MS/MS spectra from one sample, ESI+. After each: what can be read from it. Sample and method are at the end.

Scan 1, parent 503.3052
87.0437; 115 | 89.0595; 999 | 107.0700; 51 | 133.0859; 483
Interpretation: Likely undecaethylene glycol, OCCOCCOCCOCCOCCOCCOCCOCCOCCOCCOCCO (C22H46O12, [M+H]+). Class: Organooxygen compounds. It comes off at 5.3 min.
Peak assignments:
  87.0437: C4H7O2+
  89.0595: C4H9O2+ from *CCOCCO
  107.0700: C4H11O3+ from *OCCOCCO
  133.0859: C6H13O3+ from *CCOCCOCCO
Possible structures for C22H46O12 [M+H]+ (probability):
  undecaethylene glycol, OCCOCCOCCOCCOCCOCCOCCOCCOCCOCCOCCO, p=86%
  other, p=14%

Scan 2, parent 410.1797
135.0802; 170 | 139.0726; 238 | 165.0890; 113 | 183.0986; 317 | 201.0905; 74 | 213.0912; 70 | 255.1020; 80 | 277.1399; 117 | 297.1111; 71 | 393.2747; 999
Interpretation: Fragments with one fitting formula: 135.0802 C9H11O+. No confident formula. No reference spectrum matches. It comes off at 8.7 min.

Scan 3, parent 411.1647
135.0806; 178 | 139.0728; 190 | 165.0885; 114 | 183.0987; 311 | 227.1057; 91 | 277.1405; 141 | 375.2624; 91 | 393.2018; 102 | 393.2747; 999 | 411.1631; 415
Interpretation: Best ion formula, uncertain: C20H27O9+. This ion alone may not settle the call. It comes off at 8.8 min.

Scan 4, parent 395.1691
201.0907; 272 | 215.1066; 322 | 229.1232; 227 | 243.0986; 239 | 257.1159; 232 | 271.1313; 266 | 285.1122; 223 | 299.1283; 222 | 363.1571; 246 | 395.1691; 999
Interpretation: Best ion formula, uncertain: C20H27O8+. It comes off at 9.6 min.
Peak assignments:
  201.0907: C13H13O2+
  215.1066: C14H15O2+
  257.1159: C16H17O3+
  285.1122: C17H17O4+
  395.1691: C20H27O8+ (precursor)

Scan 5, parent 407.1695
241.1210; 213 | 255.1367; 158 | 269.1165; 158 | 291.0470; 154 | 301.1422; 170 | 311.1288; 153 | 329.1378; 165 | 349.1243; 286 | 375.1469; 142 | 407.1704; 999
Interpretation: Likely formula C21H26O8 ([M+H]+, ion C21H27O8+). Class: Prenol lipids. It comes off at 10.5 min.
Peak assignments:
  241.1210: C16H17O2+
  255.1367: C17H19O2+
  269.1165: C17H17O3+
  301.1422: C18H21O4+
  329.1378: C19H21O5+
  407.1704: C21H27O8+ (precursor)
Possible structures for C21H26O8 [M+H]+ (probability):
  Ailantinol A, COC(=O)C(C)C1CC(=O)OC2CC3C(C)=CC(=O)C(O)C3(C)C3C(=O)OCC213, p=38%
  COC(=O)CC1C(C)C(=O)OC2CC3C(C)=CC(=O)C(O)C3(C)C3C(=O)OCC213, p=4%
  other, p=58%

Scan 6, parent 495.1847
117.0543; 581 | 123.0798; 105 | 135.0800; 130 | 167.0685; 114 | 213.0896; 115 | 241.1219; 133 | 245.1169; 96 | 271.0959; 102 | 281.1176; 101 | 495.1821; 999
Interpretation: Fragments with one fitting formula: 135.0800 C9H11O+, 123.0798 C8H11O+, 117.0543 C5H9O3+. No confident formula. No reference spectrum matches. It comes off at 11.1 min.

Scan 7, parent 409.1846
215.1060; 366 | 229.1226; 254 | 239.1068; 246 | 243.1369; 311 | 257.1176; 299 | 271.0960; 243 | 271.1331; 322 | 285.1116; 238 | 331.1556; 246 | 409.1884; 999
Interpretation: Best ion formula, uncertain: C21H29O8+. It comes off at 11.2 min.
Peak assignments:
  215.1060: C14H15O2+
  229.1226: C15H17O2+
  243.1369: C16H19O2+
  257.1176: C16H17O3+
  271.1331: C17H19O3+
  409.1884: C21H29O8+ (precursor)

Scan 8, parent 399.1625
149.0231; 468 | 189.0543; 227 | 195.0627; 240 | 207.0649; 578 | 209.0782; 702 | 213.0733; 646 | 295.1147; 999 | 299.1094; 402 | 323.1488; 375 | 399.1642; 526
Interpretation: Formula candidates: C17H28NaO9+ (score 0.12, explains 91%). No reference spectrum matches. It comes off at 11.9 min.

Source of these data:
Source given for the study: environmental samples
Mass spectrometer: Q Exactive
Study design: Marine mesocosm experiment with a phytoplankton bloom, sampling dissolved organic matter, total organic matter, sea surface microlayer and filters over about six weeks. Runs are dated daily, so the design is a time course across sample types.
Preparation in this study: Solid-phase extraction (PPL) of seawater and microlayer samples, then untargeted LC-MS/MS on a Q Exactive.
Material: dissolved organic matter
Extract: solid-phase extraction (PPL)
Setting: seaspray mesocosm
Study: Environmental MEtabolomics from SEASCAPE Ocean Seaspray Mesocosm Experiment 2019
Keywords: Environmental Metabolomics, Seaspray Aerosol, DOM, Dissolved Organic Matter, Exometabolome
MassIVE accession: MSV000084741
